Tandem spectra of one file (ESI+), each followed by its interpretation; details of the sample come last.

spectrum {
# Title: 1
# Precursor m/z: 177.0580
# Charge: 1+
'81.034','363' C5H5O+ (loss of C2H8O2S); '85.029','65' C4H5O2+ (loss of C3H8OS); '89.060','52' C4H9O2+ (loss of C3H4OS); '113.060','999' C6H9O2+ (loss of CH4OS); '117.037','107' C5H9OS+ (loss of C2H4O2)
'128.951','78'; '131.086','41'; '145.032','142' C6H9O2S+ (loss of CH4O); '146.961','45'; '177.057','857' C7H13O3S+ (precursor)
}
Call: Ion formula probably C7H13O3S+. Another ion of the same compound would help confirm this. Retention time: 130 s.

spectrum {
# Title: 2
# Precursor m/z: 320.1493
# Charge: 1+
'202.123','61' C13H16NO+; '206.050','53'; '230.154','551' C15H20NO+ (loss of C2H2O4); '258.149','193' C16H20NO2+ (loss of CH2O3); '267.123','49' C14H19O5+ (loss of C3H3N)
'276.160','86' C16H22NO3+ (loss of CO2); '285.097','48'; '285.133','79'; '302.142','40'; '320.150','999' C17H22NO5+ (precursor)
}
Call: C17H22NO5+; most likely C17H21NO5 as [M+H]+. No structure assigned. Retention time: 128 s.

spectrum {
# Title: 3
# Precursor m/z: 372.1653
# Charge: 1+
'97.028','998' C5H5O2+; '131.034','999' C5H7O4+; '199.060','526' C9H11O5+; '291.087','451' C15H15O6+ (loss of C2H11NO2); '309.099','423'
'319.118','688' C17H19O6+ (loss of 2 H2O + NH3); '337.092','649'; '337.129','803' C17H21O7+ (loss of H2O + NH3); '355.099','584'; '355.145','462'
}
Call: Ion formula probably C17H26NO8+. Retention time: 74 s.

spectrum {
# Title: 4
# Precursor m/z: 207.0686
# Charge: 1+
'84.057','531'; '85.011','120' C4H5S+; '87.026','171' C4H7S+; '97.028','128' C5H5O2+; '111.044','685' C6H7O2+ (loss of C2H8O2S)
'113.060','96' C6H9O2+ (loss of C2H6O2S); '143.016','344' C6H7O2S+ (loss of C2H8O2); '147.047','999' C6H11O2S+ (loss of C2H4O2); '175.042','699' C7H11O3S+ (loss of CH4O); '207.068','88' C8H15O4S+ (precursor)
}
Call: C8H15O4S+; most likely C8H14O4S as [M+H]+. No structure assigned. Retention time: 66 s.

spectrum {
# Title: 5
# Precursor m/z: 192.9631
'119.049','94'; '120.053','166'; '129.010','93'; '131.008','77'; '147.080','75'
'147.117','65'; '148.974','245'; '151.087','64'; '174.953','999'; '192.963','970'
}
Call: Ion formula probably C7H5Cl2O2+. The selected precursor is its M+2 isotope peak. Retention time: 106 s.

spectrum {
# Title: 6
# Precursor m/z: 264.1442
'98.060','516' C5H8NO+; '127.075','474' C7H11O2+; '132.066','765' C5H10NO3+; '140.071','896' C7H10NO2+; '150.055','538' C8H8NO2+
'155.070','606' C8H11O3+; '169.086','702' C9H13O3+ (loss of C2H9NO3); '232.118','657' C10H18NO5+ (loss of CH4O); '246.111','999'; '246.133','535' C11H20NO5+ (loss of H2O)
}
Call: C11H22NO6+; most likely C11H21NO6 as [M+H]+. No structure assigned. Retention time: 162 s.

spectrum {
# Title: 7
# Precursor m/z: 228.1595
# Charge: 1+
'91.054','34' C7H7+; '114.091','703' C6H12NO+; '115.095','639'; '119.086','156' C9H11+; '133.101','134' C10H13+ (loss of C2H9NO3)
'136.112','324' C9H14N+ (loss of C3H8O3); '154.123','257' C9H16NO+ (loss of C3H6O2); '156.102','62' C8H14NO2+ (loss of C4H8O); '210.149','218' C12H20NO2+ (loss of H2O); '228.160','999' C12H22NO3+ (precursor)
}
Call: C12H22NO3+; most likely C12H21NO3 as [M+H]+. No structure assigned. Retention time: 154 s.

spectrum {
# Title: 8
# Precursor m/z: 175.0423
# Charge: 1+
'81.034','131' C5H5O+ (loss of C2H6O2S); '83.049','222' C5H7O+ (loss of C2H4O2S); '87.026','156' C4H7S+ (loss of C3H4O3); '97.028','214' C5H5O2+ (loss of C2H6OS); '97.065','200' C6H9O+ (loss of CH2O2S)
'99.044','154' C5H7O2+ (loss of C2H4OS); '111.044','999' C6H7O2+ (loss of CH4OS); '113.060','151' C6H9O2+ (loss of CH2OS); '143.016','315' C6H7O2S+ (loss of CH4O); '175.042','651' C7H11O3S+ (precursor)
}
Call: Ion formula probably C7H11O3S+. Retention time: 67 s.

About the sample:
Instrument: Q Exactive
Study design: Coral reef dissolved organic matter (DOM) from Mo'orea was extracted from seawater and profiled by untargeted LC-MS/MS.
Method: Q Exactive LC-MS/MS, PPL extract
Run type: standard
Project: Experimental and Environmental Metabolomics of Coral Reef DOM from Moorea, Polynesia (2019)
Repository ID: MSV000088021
